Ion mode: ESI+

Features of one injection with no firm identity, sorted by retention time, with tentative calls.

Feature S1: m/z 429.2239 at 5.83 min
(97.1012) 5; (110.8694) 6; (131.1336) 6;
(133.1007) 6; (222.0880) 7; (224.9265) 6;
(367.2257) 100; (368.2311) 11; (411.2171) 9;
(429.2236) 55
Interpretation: Ion formula probably C23H34NaO6+.
Peak assignments: m/z 97.1012 C7H13+; m/z 133.1007 C10H13+; m/z 367.2257 C22H32NaO3+ loss of CH2O3; m/z 429.2236 C23H34NaO6+ (precursor)

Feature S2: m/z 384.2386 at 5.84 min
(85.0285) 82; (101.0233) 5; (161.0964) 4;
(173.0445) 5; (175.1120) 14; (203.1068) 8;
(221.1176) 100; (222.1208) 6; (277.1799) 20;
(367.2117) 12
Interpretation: Ion formula probably C20H34NO6+.
Peak assignments: m/z 85.0285 C4H5O2+; m/z 101.0233 C4H5O3+; m/z 161.0964 C11H13O+; m/z 173.0445 C7H9O5+; m/z 175.1120 C12H15O+; m/z 203.1068 C13H15O2+; m/z 221.1176 C13H17O3+; m/z 277.1799 C17H25O3+; m/z 367.2117 C20H31O6+ loss of NH3

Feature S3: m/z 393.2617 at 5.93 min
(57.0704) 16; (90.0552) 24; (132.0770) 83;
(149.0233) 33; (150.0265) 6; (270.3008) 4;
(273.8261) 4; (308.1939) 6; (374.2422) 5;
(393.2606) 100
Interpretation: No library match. Formula: undetermined. Small ions: 90.0552 C3H8NO2+, 57.0704 C4H9+.
